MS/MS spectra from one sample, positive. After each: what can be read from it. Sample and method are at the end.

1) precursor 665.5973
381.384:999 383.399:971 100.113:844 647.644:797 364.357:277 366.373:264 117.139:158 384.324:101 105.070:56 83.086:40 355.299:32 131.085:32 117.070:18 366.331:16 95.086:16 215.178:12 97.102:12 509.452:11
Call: Fragments with one fitting formula: 117.139 C6H17N2+, 105.070 C8H9+, 100.113 C6H14N+. Formula: undetermined. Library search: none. Retention time: 1626 s.

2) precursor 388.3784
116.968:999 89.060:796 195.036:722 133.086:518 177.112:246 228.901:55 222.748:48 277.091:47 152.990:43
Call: Fragments with one fitting formula: 133.086 C6H13O3+, 89.060 C4H9O2+. Possible markers: 133.086 (polyethylene glycol unit), 89.060 (polyethylene glycol unit). Formula: undetermined. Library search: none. Retention time: 1628 s.

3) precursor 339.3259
247.242:999 83.086:680[C6H11+] 97.102:679[C7H13+] 135.117:677[C10H15+] 95.086:663[C7H11+] 149.132:599[C11H17+ loss of C11H26O2] 265.252:564 121.101:556[C9H13+] 81.071:520[C6H9+] 163.148:470[C12H19+ loss of C10H24O2] 85.102:445[C6H13+] 139.112:402[C9H15O+] 109.101:399[C8H13+] 153.127:349[C10H17O+ loss of C12H26O] 107.086:342[C8H11+] 125.096:331[C8H13O+] 177.164:330[C13H21+ loss of C9H22O2] 111.117:300[C8H15+]
Call: Ion formula C22H43O2+; adduct and structure open. Class: Fatty Acyls. (p = 1.00). Retention time: 1629 s.

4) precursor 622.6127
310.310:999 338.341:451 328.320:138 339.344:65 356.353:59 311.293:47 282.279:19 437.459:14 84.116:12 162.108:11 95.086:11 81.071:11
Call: Ion formula C40H80NO3+; adduct and structure open. Retention time: 1631 s.

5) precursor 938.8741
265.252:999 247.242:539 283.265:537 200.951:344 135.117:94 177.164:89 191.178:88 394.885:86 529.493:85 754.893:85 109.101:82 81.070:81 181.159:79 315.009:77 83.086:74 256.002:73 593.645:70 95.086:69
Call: Fragments with one fitting formula: 135.117 C10H15+, 109.101 C8H13+, 95.086 C7H11+, 83.086 C6H11+, 81.070 C6H9+. Formula: undetermined. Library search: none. Retention time: 1634 s.

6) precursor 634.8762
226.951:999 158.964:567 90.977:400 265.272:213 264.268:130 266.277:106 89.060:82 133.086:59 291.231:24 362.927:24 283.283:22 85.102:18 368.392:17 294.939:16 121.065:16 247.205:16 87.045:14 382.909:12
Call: Likely inorganic or metal-containing ion. (p = 0.80). Retention time: 1634 s.

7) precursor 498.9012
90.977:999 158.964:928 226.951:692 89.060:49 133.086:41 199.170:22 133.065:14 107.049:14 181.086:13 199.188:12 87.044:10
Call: Likely salt cluster ion: C7H3O10F6Na6+. (p = 0.96). Retention time: 1635 s.

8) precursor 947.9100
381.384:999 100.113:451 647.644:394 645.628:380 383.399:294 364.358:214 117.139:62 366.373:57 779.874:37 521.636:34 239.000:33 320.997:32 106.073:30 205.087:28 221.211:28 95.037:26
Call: Fragments with one fitting formula: 117.139 C6H17N2+, 100.113 C6H14N+. Formula: undetermined. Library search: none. Retention time: 1636 s.

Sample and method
Sample origin: Homo sapiens
Acquired on: Exactive (Thermo Scientific)
Strain: HepG2
Material: hepatoma cells
Extract: chloroform/methanol
Treatment: untreated control
Project: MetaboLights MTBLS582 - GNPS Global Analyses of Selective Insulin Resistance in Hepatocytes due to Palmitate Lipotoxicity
